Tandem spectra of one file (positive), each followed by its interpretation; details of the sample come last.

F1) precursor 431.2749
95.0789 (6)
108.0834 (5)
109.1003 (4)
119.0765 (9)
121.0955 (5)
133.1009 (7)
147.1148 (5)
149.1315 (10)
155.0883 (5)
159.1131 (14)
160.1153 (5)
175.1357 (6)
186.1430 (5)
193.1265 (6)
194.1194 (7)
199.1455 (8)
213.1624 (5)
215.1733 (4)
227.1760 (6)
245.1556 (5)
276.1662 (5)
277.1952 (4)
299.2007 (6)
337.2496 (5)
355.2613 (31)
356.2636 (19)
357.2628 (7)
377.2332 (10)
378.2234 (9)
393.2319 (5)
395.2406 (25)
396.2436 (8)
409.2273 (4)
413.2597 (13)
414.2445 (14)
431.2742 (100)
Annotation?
Ion formula probably C24H40NaO5+. Elutes at 5.0 min.

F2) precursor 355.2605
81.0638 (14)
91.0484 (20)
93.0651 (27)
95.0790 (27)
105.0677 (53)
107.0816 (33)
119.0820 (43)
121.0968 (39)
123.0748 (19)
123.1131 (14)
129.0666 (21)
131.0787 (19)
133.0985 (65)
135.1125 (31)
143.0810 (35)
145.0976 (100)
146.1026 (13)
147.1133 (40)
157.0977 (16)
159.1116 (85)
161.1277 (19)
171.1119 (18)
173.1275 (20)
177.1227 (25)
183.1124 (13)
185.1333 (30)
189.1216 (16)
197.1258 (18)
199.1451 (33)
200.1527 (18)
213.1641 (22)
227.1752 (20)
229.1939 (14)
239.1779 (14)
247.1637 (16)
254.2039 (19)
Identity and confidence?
Ion formula probably C24H35O2+. Possibly formed in the source. Some main peaks are unassigned, so the spectrum may be mixed. Elutes at 5.1 min.

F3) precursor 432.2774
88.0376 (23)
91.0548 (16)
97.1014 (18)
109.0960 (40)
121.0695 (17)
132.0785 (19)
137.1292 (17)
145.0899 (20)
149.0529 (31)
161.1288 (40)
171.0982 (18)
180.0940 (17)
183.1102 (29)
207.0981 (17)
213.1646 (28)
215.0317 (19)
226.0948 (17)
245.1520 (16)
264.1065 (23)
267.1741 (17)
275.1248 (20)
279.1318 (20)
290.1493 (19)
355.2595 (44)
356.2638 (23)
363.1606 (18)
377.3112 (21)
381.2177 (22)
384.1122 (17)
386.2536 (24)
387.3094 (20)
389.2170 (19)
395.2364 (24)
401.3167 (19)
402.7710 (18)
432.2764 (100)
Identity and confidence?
Ion formula probably C24H40NaO5+. What was isolated is the M+1 isotope of that ion. Elutes at 5.1 min.

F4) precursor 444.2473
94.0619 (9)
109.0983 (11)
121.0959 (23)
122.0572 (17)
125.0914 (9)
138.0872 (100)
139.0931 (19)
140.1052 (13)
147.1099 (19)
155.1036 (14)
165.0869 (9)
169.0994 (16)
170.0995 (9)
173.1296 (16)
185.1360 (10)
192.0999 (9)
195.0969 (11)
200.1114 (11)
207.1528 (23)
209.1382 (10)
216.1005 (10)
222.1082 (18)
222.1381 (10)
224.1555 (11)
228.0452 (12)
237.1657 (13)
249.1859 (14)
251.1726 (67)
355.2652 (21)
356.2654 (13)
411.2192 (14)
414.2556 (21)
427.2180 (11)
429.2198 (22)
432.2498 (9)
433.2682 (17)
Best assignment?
Neutral losses: NH3 to 427.2180. By mass alone: 169.0994 C13H13+. No confident formula. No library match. Elutes at 5.2 min.

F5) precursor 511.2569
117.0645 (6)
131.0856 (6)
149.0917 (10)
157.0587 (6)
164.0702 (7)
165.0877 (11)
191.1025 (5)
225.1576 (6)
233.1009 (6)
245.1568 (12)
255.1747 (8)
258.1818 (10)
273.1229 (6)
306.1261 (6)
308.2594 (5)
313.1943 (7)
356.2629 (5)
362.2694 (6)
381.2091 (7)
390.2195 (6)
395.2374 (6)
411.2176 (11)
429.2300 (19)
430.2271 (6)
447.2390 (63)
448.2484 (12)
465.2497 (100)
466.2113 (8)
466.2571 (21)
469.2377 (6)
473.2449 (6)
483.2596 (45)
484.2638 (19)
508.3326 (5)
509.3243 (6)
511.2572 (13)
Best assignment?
Neutral losses: CO to 483.2596, CH2O2 to 465.2497, CH2O2 + H2O to 447.2390. By mass alone: 157.0587 C6H9N2O3+. Candidate ion formulas, none certain: C24H39N4O6S+, score 0.19. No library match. Elutes at 5.3 min.

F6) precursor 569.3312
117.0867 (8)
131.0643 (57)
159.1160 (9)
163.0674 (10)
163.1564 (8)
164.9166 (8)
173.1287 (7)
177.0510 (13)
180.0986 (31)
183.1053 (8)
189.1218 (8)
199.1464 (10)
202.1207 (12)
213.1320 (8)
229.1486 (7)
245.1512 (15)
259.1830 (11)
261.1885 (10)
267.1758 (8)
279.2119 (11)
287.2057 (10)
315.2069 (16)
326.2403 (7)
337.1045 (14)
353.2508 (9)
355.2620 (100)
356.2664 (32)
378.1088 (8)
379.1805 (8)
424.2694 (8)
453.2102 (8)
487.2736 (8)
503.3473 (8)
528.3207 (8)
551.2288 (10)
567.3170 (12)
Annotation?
Ion formula probably C30H49O10+. This scan alone may not settle the call. Some main peaks are unassigned, so the spectrum may be mixed. Elutes at 5.3 min.

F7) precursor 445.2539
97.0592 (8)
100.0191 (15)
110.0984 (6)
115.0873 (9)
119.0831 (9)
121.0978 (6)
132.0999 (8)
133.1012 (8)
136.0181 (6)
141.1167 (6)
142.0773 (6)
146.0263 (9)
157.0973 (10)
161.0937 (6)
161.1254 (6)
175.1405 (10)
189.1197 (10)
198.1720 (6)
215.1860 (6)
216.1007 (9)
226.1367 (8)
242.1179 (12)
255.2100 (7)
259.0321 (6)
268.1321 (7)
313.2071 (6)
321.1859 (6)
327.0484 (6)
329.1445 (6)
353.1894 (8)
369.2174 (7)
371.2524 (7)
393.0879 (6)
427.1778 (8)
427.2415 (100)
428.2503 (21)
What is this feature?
Ion formula probably C24H38NaO6+. Elutes at 5.4 min.
Peak formulas, by exact mass: 119.0831: C9H11+; 161.0937: C11H13O+; 353.1894: C17H30NaO6+ (loss of C7H8); 371.2524: C22H36NaO3+ (loss of C2H2O3); 427.2415: C24H36NaO5+ (loss of H2O); 428.2503: C24H37NaO5+•

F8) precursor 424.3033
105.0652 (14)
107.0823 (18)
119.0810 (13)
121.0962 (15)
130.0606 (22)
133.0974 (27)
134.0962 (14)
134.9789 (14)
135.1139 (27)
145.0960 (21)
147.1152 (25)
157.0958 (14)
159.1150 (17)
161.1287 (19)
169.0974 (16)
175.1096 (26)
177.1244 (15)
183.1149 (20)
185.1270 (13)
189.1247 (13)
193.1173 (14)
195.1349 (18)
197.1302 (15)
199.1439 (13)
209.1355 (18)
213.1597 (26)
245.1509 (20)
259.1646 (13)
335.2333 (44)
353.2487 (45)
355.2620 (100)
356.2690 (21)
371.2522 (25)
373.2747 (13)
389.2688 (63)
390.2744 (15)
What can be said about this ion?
By mass alone: 159.1150 C12H15+, 147.1152 C11H15+. No confident formula. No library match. Elutes at 5.4 min.

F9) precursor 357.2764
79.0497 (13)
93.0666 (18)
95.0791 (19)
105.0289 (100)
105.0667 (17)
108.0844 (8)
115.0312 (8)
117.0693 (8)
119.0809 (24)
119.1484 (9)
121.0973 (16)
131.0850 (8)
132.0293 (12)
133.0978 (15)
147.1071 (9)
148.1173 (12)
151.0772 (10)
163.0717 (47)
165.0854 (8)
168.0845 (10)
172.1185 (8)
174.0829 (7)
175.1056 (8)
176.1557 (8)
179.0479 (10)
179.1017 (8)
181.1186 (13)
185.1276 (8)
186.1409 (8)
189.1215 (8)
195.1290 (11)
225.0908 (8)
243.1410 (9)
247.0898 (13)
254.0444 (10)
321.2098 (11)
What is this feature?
Ion formula probably C24H37O2+. This scan alone may not settle the call. Some main peaks are unassigned, so the spectrum may be mixed. Elutes at 5.5 min.

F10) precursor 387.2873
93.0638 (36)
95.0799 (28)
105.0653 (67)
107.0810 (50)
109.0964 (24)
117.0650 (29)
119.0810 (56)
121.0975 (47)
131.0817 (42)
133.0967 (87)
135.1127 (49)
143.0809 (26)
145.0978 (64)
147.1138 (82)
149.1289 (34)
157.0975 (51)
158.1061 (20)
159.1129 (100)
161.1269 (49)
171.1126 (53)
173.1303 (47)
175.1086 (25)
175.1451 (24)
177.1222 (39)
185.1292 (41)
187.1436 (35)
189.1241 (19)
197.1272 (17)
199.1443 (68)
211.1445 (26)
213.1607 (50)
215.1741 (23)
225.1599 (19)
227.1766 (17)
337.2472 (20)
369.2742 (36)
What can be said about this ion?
Ion formula C25H39O3+; adduct and structure open. This scan alone may not settle the call. Some main peaks are unassigned, so the spectrum may be mixed. Elutes at 5.7 min.

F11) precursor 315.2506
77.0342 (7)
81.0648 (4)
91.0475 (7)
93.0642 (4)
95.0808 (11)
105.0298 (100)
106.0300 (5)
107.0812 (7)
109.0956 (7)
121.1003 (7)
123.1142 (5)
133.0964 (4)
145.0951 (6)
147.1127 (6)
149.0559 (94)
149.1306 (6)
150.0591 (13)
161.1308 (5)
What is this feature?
No confident formula. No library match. Elutes at 5.9 min.

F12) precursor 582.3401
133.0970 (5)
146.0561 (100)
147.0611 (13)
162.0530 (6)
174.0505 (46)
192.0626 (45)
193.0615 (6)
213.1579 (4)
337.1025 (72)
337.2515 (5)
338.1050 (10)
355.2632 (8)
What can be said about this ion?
Ion formula probably C34H48NO7+. Elutes at 6.0 min.
Peak formulas, by exact mass: 162.0530: C9H8NO2+; 192.0626: C10H10NO3+; 193.0615: C14H9O+; 337.1025: C20H17O5+

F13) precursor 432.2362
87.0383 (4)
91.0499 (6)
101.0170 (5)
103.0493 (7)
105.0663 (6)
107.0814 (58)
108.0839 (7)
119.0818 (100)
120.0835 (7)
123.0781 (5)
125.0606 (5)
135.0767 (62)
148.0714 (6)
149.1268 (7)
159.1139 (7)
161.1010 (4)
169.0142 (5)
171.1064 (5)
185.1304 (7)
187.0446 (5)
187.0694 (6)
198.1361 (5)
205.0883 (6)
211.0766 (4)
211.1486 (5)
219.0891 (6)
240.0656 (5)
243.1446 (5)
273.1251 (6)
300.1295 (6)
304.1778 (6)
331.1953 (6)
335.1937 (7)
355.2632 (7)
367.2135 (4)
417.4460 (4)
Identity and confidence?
Ion formula probably C24H34NO6+. This scan alone may not settle the call. Some main peaks are unassigned, so the spectrum may be mixed. Elutes at 6.1 min.

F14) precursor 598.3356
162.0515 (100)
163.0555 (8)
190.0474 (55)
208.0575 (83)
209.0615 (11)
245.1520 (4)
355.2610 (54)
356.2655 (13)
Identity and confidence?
No confident formula. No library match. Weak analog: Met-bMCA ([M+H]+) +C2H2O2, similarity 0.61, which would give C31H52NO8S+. Elutes at 6.1 min.

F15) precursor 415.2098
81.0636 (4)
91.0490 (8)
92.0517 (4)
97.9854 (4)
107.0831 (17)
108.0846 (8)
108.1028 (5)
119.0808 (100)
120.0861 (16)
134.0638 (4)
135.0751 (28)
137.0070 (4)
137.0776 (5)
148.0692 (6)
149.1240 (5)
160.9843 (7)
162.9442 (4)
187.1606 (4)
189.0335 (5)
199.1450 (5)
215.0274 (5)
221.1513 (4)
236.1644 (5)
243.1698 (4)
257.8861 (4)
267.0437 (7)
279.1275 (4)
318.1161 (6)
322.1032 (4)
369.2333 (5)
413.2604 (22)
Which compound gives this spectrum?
C24H31O6+; most likely C24H30O6 as [M+H]+. No structure assigned. Some main peaks are unassigned, so the spectrum may be mixed. Elutes at 6.1 min.

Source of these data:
Sample origin: Mus musculus
Instrument: maXis
Strain: C57BL/6NHsd
Material: feces
Dataset: Letrozole Treated Mice Fecal Metabolome
